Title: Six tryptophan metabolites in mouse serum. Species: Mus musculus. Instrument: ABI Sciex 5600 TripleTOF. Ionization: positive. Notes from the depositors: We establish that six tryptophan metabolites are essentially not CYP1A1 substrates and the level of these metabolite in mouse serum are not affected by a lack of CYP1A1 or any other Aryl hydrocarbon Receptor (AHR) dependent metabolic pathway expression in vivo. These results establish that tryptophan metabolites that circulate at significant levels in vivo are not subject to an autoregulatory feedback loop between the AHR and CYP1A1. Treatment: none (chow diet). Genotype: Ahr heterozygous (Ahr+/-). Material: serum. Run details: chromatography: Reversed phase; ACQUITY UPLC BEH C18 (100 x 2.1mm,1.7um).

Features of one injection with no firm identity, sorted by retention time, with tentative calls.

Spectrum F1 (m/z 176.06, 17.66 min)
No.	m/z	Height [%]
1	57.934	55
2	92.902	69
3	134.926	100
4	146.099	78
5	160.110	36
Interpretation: Reads as inorganic or metal-containing ion. This scan alone may not settle the call.

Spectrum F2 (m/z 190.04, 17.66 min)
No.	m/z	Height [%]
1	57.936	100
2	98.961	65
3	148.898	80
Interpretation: Reads as inorganic or metal-containing ion. This scan alone may not settle the call.

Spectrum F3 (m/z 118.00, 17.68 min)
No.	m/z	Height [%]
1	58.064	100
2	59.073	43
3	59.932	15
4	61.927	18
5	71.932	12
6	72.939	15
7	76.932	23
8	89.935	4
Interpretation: Reads as inorganic or metal-containing ion. This scan alone may not settle the call.

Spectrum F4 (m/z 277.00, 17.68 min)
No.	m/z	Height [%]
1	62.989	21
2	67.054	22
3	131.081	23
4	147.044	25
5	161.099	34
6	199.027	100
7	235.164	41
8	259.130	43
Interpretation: Small ions: 67.054 C5H7+. No formula scored well. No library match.

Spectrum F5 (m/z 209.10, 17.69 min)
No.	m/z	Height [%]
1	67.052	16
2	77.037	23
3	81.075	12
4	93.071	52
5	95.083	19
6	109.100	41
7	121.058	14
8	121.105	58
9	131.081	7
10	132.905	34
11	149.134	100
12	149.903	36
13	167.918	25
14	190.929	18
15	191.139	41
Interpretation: Reads as inorganic or metal-containing ion. This scan alone may not settle the call.

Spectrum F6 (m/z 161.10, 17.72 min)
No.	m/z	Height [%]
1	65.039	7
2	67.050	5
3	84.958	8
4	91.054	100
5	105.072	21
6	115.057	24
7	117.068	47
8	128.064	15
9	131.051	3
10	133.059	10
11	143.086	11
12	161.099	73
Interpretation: No formula scored well. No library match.

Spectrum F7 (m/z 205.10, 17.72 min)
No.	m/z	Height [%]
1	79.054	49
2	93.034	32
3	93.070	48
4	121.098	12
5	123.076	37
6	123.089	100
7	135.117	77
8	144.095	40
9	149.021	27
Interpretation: Small ions: 121.098 C4H13N2O2+, 79.054 C6H7+. No formula scored well. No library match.

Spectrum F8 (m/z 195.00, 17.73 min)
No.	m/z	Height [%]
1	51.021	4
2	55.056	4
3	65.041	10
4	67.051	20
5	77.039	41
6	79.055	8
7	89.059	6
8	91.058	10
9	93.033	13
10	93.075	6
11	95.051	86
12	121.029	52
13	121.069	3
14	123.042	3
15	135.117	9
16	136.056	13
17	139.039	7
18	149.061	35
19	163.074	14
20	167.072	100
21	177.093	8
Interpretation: No formula scored well. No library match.

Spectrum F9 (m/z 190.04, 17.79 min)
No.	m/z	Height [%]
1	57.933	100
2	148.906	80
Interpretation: Reads as inorganic or metal-containing ion. This scan alone may not settle the call.

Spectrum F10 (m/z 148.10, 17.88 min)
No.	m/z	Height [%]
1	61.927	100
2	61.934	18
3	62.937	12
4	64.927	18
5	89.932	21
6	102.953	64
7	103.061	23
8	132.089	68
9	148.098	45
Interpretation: Reads as inorganic or metal-containing ion. This scan alone may not settle the call.

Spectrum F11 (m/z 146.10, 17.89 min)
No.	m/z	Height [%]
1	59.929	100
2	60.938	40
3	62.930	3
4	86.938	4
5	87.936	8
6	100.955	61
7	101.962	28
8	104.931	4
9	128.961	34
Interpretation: Reads as inorganic or metal-containing ion.

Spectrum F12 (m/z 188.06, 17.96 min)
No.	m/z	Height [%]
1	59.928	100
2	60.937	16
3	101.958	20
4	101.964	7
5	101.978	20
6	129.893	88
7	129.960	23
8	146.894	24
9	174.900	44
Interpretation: Reads as inorganic or metal-containing ion.

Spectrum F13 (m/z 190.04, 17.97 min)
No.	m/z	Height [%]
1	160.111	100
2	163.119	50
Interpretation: Reads as inorganic or metal-containing ion. This scan alone may not settle the call.

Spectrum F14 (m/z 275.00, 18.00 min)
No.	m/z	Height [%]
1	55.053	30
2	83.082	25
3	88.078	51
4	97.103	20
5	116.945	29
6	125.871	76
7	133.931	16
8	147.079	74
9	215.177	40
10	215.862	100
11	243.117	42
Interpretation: Reads as inorganic or metal-containing ion. This scan alone may not settle the call.

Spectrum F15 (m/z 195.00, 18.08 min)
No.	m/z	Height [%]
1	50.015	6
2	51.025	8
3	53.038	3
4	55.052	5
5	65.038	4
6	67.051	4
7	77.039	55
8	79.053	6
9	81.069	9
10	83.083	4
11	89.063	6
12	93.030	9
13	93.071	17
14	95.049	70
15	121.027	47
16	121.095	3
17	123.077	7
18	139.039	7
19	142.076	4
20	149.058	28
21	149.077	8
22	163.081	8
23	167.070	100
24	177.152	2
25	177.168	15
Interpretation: No formula scored well. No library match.
